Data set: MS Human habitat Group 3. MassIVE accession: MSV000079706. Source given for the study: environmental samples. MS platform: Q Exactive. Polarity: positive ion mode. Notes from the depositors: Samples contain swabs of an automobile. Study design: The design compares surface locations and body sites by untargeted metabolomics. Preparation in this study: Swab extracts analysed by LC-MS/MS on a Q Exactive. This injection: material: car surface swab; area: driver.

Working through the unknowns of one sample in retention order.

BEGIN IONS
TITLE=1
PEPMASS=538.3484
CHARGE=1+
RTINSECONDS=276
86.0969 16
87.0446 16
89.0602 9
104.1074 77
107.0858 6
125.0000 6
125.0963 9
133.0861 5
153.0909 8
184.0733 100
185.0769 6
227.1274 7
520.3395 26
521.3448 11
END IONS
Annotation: A weak lead: LPC 18:1;O, C26H52NO8P, [M+H]+. Estimated probability 0.57.
Peak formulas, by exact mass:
- 520.3395 C26H51NO7P+
- 227.1274 C12H19O4+
- 184.0733 C5H15NO4P+
- 153.0909 C9H13O2+
- 125.0000 C2H6O4P+
- 107.0858 C8H11+
- 104.1074 C5H14NO+
- 89.0602 C4H9O2+
- 87.0446 C4H7O2+
- 86.0969 C5H12N+

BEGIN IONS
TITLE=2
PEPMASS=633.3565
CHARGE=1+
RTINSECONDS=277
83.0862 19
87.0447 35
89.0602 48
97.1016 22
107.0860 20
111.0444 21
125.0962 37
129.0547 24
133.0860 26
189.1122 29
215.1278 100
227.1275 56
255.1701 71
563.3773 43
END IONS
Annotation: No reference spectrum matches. No formula scored well. Low-mass fragments fit 111.0444 C6H7O2+, 107.0860 C8H11+, 97.1016 C7H13+, 89.0602 C4H9O2+, 87.0447 C4H7O2+, 83.0862 C6H11+.

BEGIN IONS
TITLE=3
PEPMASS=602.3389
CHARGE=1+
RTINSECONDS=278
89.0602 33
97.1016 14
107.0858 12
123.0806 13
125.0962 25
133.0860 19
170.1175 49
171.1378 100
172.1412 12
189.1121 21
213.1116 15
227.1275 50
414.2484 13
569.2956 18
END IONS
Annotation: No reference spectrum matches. No formula scored well. Low-mass fragments fit 107.0858 C8H11+, 97.1016 C7H13+, 89.0602 C4H9O2+.

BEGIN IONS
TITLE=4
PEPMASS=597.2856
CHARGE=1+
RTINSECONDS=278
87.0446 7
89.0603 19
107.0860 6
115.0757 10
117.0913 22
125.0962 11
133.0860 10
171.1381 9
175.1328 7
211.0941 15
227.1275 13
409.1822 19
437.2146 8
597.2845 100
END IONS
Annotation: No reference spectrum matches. No formula scored well. Low-mass fragments fit 117.0913 C6H13O2+, 115.0757 C6H11O2+, 107.0860 C8H11+, 89.0603 C4H9O2+, 87.0446 C4H7O2+.

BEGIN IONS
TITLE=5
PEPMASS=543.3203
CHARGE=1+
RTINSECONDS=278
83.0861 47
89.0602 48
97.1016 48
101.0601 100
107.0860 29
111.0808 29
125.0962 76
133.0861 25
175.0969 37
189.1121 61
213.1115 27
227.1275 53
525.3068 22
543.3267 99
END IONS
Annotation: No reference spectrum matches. Formula candidates: C27H48N2O7P+, score 0.48. Low-mass fragments fit 111.0808 C7H11O+, 107.0860 C8H11+, 101.0601 C5H9O2+, 97.1016 C7H13+, 89.0602 C4H9O2+, 83.0861 C6H11+.

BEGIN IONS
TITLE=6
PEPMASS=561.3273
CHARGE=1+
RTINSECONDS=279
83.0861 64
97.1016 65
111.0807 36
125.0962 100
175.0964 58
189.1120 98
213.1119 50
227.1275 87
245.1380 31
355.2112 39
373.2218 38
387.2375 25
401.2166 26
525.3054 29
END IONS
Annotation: Best ion formula, uncertain: C28H49O11+.
Peak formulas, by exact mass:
- 525.3054 C28H45O9+
- 401.2166 C20H33O8+
- 387.2375 C20H35O7+
- 373.2218 C19H33O7+
- 355.2112 C19H31O6+
- 245.1380 C12H21O5+
- 227.1275 C12H19O4+
- 213.1119 C11H17O4+
- 189.1120 C9H17O4+
- 175.0964 C8H15O4+
- 111.0807 C7H11O+
- 97.1016 C7H13+
- 83.0861 C6H11+

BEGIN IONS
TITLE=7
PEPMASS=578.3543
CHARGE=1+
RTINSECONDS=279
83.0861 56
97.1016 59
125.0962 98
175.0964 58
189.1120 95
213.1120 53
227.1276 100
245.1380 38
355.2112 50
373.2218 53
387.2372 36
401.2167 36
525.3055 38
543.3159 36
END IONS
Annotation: Best ion formula, uncertain: C28H52NO11+.
Peak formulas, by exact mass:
- 543.3159 C28H47O10+
- 525.3055 C28H45O9+
- 401.2167 C20H33O8+
- 387.2372 C20H35O7+
- 373.2218 C19H33O7+
- 355.2112 C19H31O6+
- 245.1380 C12H21O5+
- 227.1276 C12H19O4+
- 213.1120 C11H17O4+
- 189.1120 C9H17O4+
- 175.0964 C8H15O4+
- 97.1016 C7H13+
- 83.0861 C6H11+

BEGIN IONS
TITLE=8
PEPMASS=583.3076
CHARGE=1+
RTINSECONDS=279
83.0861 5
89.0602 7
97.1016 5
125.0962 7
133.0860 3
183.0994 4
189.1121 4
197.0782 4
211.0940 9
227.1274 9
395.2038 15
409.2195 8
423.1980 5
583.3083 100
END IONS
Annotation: Best ion formula, uncertain: C28H48NaO11+. Estimated probability 0.57.
Peak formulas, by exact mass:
- 583.3083 C28H48NaO11+ precursor
- 423.1980 C20H32NaO8+
- 409.2195 C20H34NaO7+
- 395.2038 C19H32NaO7+
- 227.1274 C12H19O4+
- 211.0940 C9H16NaO4+
- 197.0782 C8H14NaO4+
- 189.1121 C9H17O4+
- 183.0994 C8H16NaO3+
- 97.1016 C7H13+
- 89.0602 C4H9O2+
- 83.0861 C6H11+

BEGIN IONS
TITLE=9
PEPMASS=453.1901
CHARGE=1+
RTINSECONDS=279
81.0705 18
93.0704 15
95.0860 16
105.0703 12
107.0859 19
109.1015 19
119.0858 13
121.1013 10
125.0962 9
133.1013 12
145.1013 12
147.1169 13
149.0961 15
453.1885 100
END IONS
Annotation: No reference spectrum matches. Formula candidates: C26H29O7+, score 0.84. Under C26H29O7+: fragment formulas: 149.0961 C10H13O+, 147.1169 C11H15+, 145.1013 C11H13+, 121.1013 C9H13+, 119.0858 C9H11+, 109.1015 C8H13+, 107.0859 C8H11+, 105.0703 C8H9+, 95.0860 C7H11+, 93.0704 C7H9+, 81.0705 C6H9+.

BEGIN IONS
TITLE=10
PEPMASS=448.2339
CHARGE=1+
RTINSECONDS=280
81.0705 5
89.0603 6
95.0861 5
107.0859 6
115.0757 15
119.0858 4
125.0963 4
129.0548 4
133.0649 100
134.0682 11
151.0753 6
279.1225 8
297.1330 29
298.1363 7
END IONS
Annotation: Likely formula C24H30O7 ([M+NH4]+, ion C24H34NO7+). Estimated probability 0.86.
Peak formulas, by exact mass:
- 297.1330 C15H21O6+
- 279.1225 C15H19O5+
- 151.0753 C9H11O2+
- 133.0649 C9H9O+
- 129.0548 C6H9O3+
- 115.0757 C6H11O2+
- 107.0859 C8H11+
- 95.0861 C7H11+
- 81.0705 C6H9+

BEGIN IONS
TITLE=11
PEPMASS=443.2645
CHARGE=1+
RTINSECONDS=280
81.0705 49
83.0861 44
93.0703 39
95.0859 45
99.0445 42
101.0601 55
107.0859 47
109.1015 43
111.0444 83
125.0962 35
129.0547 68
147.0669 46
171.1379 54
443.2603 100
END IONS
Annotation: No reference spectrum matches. Formula candidates: C23H39O8+, score 0.63. Under C23H39O8+: fragment formulas: 171.1379 C10H19O2+, 129.0547 C6H9O3+, 111.0444 C6H7O2+, 109.1015 C8H13+, 107.0859 C8H11+, 101.0601 C5H9O2+, 99.0445 C5H7O2+, 95.0859 C7H11+, 93.0703 C7H9+, 83.0861 C6H11+, 81.0705 C6H9+.

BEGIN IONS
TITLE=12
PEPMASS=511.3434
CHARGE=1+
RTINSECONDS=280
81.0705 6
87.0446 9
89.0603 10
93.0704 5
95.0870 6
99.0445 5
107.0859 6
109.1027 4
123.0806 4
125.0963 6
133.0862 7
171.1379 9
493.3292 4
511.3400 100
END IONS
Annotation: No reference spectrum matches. No formula scored well. Low-mass fragments fit 107.0859 C8H11+, 99.0445 C5H7O2+, 93.0704 C7H9+, 89.0603 C4H9O2+, 87.0446 C4H7O2+, 81.0705 C6H9+.

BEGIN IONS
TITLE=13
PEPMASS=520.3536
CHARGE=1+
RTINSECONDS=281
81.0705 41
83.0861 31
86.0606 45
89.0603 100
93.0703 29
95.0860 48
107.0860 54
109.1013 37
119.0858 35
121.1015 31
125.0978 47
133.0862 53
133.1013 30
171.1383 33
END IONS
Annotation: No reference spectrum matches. No formula scored well. Low-mass fragments fit 121.1015 C9H13+, 119.0858 C9H11+, 109.1013 C8H13+, 107.0860 C8H11+, 95.0860 C7H11+, 93.0703 C7H9+, 89.0603 C4H9O2+, 86.0606 C4H8NO+, 83.0861 C6H11+, 81.0705 C6H9+.

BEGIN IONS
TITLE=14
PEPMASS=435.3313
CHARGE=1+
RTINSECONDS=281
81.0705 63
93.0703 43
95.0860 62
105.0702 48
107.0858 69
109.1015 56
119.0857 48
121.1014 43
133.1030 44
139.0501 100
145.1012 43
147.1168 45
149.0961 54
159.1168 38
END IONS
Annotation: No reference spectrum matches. No formula scored well. Low-mass fragments fit 159.1168 C12H15+, 147.1168 C11H15+, 145.1012 C11H13+, 139.0501 C6H7N2O2+, 121.1014 C9H13+, 119.0857 C9H11+, 109.1015 C8H13+, 107.0858 C8H11+, 105.0702 C8H9+, 95.0860 C7H11+, 93.0703 C7H9+, 81.0705 C6H9+.

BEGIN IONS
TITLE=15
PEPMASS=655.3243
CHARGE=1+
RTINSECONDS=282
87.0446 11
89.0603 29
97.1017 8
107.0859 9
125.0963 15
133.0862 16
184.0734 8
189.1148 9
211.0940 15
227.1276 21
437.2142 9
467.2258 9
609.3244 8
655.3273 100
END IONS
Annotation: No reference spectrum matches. No formula scored well. Low-mass fragments fit 107.0859 C8H11+, 97.1017 C7H13+, 89.0603 C4H9O2+, 87.0446 C4H7O2+.

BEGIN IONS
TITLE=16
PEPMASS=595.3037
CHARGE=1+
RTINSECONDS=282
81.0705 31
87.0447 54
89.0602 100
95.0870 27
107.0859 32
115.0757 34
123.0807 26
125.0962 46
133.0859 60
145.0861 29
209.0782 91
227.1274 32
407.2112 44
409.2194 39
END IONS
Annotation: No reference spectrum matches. No formula scored well. Low-mass fragments fit 123.0807 C8H11O+, 115.0757 C6H11O2+, 107.0859 C8H11+, 89.0602 C4H9O2+, 87.0447 C4H7O2+, 81.0705 C6H9+.

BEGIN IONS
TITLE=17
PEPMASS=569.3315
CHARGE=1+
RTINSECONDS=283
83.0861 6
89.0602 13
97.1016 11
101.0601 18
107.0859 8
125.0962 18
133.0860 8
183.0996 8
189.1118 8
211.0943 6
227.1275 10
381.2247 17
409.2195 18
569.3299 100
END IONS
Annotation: Likely formula C28H50O10 ([M+Na]+, ion C28H50NaO10+). This ion alone may not settle the call. Estimated probability 0.88.
Peak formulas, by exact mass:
- 569.3299 C28H50NaO10+ precursor
- 409.2195 C20H34NaO7+
- 381.2247 C19H34NaO6+
- 227.1275 C12H19O4+
- 211.0943 C9H16NaO4+
- 189.1118 C9H17O4+
- 183.0996 C8H16NaO3+
- 107.0859 C8H11+
- 101.0601 C5H9O2+
- 97.1016 C7H13+
- 89.0602 C4H9O2+
- 83.0861 C6H11+

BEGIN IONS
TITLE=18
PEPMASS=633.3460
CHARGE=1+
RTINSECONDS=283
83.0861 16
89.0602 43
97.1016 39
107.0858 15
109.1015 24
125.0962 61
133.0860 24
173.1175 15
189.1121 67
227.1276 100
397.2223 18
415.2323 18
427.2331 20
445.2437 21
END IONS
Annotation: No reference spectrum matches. Formula candidates: C31H53O13+, score 0.28. Low-mass fragments fit 109.1015 C8H13+, 107.0858 C8H11+, 97.1016 C7H13+, 89.0602 C4H9O2+, 83.0861 C6H11+.

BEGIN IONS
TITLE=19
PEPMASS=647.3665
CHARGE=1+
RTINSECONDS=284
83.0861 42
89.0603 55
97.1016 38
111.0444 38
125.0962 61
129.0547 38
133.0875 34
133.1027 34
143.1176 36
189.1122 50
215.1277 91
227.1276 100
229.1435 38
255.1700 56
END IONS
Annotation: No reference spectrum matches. No formula scored well. Low-mass fragments fit 111.0444 C6H7O2+, 97.1016 C7H13+, 89.0603 C4H9O2+, 83.0861 C6H11+.

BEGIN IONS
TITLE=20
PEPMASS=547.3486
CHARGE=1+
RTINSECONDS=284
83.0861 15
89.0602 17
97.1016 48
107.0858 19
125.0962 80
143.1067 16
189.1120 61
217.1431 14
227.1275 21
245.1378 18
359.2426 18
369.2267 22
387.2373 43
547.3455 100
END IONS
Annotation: Likely formula C28H50O10 ([M+H]+, ion C28H51O10+). Estimated probability 0.84.
Peak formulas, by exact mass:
- 547.3455 C28H51O10+ precursor
- 387.2373 C20H35O7+
- 369.2267 C20H33O6+
- 359.2426 C19H35O6+
- 245.1378 C12H21O5+
- 227.1275 C12H19O4+
- 217.1431 C11H21O4+
- 189.1120 C9H17O4+
- 143.1067 C8H15O2+
- 107.0858 C8H11+
- 97.1016 C7H13+
- 89.0602 C4H9O2+
- 83.0861 C6H11+

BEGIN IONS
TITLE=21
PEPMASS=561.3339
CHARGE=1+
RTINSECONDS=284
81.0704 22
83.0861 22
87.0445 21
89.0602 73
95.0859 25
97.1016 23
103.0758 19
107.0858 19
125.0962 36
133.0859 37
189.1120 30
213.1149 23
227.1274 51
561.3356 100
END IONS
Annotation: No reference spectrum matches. No formula scored well. Low-mass fragments fit 107.0858 C8H11+, 103.0758 C5H11O2+, 97.1016 C7H13+, 95.0859 C7H11+, 89.0602 C4H9O2+, 87.0445 C4H7O2+, 83.0861 C6H11+, 81.0704 C6H9+.

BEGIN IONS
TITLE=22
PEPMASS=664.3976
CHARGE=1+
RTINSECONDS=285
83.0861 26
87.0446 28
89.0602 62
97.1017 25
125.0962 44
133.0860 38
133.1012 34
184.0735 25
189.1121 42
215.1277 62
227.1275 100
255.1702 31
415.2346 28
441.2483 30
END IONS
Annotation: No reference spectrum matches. No formula scored well. Low-mass fragments fit 97.1017 C7H13+, 89.0602 C4H9O2+, 87.0446 C4H7O2+, 83.0861 C6H11+.

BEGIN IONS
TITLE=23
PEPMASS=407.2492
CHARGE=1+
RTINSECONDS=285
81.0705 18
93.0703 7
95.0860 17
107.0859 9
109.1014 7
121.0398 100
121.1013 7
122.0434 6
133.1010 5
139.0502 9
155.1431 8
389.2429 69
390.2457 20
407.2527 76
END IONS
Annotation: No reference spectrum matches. No formula scored well. Low-mass fragments fit 139.0502 C6H7N2O2+, 121.1013 C9H13+, 109.1014 C8H13+, 107.0859 C8H11+, 95.0860 C7H11+, 93.0703 C7H9+, 81.0705 C6H9+.

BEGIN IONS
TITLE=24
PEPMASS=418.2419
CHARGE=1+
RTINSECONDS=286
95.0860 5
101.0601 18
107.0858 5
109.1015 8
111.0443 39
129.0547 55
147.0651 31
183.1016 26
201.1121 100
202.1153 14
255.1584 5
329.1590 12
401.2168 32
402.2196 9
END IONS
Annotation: Best ion formula, uncertain: C20H36NO8+. This ion alone may not settle the call. Estimated probability 0.60.
Peak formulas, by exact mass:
- 401.2168 C20H33O8+
- 329.1590 C16H25O7+
- 255.1584 C14H23O4+
- 201.1121 C10H17O4+
- 183.1016 C10H15O3+
- 147.0651 C6H11O4+
- 129.0547 C6H9O3+
- 111.0443 C6H7O2+
- 109.1015 C8H13+
- 107.0858 C8H11+
- 101.0601 C5H9O2+
- 95.0860 C7H11+

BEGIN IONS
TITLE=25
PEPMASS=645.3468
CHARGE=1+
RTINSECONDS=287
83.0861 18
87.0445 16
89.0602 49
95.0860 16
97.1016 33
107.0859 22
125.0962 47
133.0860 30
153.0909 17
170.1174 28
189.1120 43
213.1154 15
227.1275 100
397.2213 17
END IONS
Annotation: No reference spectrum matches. No formula scored well. Low-mass fragments fit 107.0859 C8H11+, 97.1016 C7H13+, 95.0860 C7H11+, 89.0602 C4H9O2+, 87.0445 C4H7O2+, 83.0861 C6H11+.

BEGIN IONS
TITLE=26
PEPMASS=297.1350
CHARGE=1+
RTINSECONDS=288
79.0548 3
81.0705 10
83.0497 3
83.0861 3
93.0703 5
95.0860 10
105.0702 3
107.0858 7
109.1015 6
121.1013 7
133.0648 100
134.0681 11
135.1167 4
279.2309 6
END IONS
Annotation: Likely formula C15H20O6 ([M+H]+, ion C15H21O6+). Estimated probability 0.75.
Peak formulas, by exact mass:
- 135.1167 C10H15+
- 133.0648 C9H9O+
- 121.1013 C9H13+
- 109.1015 C8H13+
- 107.0858 C8H11+
- 95.0860 C7H11+
- 93.0703 C7H9+
- 81.0705 C6H9+

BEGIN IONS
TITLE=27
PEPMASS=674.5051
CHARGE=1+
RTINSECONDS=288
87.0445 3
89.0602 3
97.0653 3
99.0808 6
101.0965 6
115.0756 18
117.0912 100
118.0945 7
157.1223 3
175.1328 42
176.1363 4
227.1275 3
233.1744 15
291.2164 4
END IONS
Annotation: [M+NH4]+ of C33H68O12, probably PPG (11), CC(O)COC(C)COC(C)COC(C)COC(C)COC(C)COC(C)COC(C)COC(C)COC(C)COC(C)CO. Likely class: Organooxygen compounds. Estimated probability 0.71.
Possible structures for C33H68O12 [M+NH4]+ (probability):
- PPG (11), CC(O)COC(C)COC(C)COC(C)COC(C)COC(C)COC(C)COC(C)COC(C)COC(C)COC(C)CO: 0.71
- none of these: 0.29
Peak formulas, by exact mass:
- 233.1744 C12H25O4+
- 175.1328 C9H19O3+
- 117.0912 C6H13O2+
- 115.0756 C6H11O2+
- 101.0965 C6H13O+
- 99.0808 C6H11O+

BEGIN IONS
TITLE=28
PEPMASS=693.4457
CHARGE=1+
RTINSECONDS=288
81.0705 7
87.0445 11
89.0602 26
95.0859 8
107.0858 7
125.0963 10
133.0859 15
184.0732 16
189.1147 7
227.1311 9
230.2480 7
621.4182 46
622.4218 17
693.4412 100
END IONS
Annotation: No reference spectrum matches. No formula scored well. Low-mass fragments fit 107.0858 C8H11+, 95.0859 C7H11+, 89.0602 C4H9O2+, 87.0445 C4H7O2+, 81.0705 C6H9+.

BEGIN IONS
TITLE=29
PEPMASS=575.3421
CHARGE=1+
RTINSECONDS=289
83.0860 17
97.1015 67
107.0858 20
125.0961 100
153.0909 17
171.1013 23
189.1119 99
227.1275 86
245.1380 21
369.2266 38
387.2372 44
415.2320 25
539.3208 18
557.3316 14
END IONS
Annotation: Best ion formula, uncertain: C29H51O11+.
Peak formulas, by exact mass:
- 557.3316 C29H49O10+
- 539.3208 C29H47O9+
- 415.2320 C21H35O8+
- 387.2372 C20H35O7+
- 369.2266 C20H33O6+
- 245.1380 C12H21O5+
- 227.1275 C12H19O4+
- 189.1119 C9H17O4+
- 171.1013 C9H15O3+
- 153.0909 C9H13O2+
- 107.0858 C8H11+
- 97.1015 C7H13+
- 83.0860 C6H11+
